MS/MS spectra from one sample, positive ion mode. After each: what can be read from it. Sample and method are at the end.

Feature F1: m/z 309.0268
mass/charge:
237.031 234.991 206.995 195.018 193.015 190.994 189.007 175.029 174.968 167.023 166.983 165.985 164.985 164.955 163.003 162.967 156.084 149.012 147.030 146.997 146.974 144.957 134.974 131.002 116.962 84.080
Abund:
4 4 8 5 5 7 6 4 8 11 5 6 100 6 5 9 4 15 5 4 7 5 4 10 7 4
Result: Reads as metal adduct ion. (p = 0.59). tR 42 s.

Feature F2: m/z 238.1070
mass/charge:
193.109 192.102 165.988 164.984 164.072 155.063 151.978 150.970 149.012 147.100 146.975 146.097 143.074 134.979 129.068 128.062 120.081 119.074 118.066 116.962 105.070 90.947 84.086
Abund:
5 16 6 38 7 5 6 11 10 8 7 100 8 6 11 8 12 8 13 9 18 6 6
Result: Tentatively 1-carboxyethylphenylalanine, CC(NC(Cc1ccccc1)C(=O)O)C(=O)O or a related isomer (C12H15NO4, [M+H]+). This scan alone may not settle the call. (p = 0.60). tR 44 s.
Chance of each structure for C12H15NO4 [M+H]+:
1-carboxyethylphenylalanine, CC(NC(Cc1ccccc1)C(=O)O)C(=O)O: 0.25
something else: 0.75
Peaks:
192.102 = C11H14NO2+ (loss of CH2O2)
146.097 = C10H12N+ (loss of C2H4O4)
120.081 = C8H10N+ (loss of C4H6O4)
118.066 = C8H8N+ (loss of C4H8O4)
105.070 = C8H9+ (loss of C4H7NO4)

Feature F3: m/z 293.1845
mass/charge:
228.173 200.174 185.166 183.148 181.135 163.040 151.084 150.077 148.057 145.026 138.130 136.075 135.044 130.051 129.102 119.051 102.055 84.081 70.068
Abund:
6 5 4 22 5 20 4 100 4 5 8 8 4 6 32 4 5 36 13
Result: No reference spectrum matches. No confident formula. Low-mass fragments fit 150.077 C6H8N5+, 129.102 C6H13N2O+, 102.055 C4H8NO2+, 84.081 C5H10N+. tR 125 s.

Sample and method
Organism or sample type: Malus domestica
Mass spectrometer: maXis
Study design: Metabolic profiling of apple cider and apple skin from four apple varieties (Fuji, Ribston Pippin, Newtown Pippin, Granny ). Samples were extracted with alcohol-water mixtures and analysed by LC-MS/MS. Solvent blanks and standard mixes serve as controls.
Sample: material: apple cider; strain: Newtown Pippin
Accession: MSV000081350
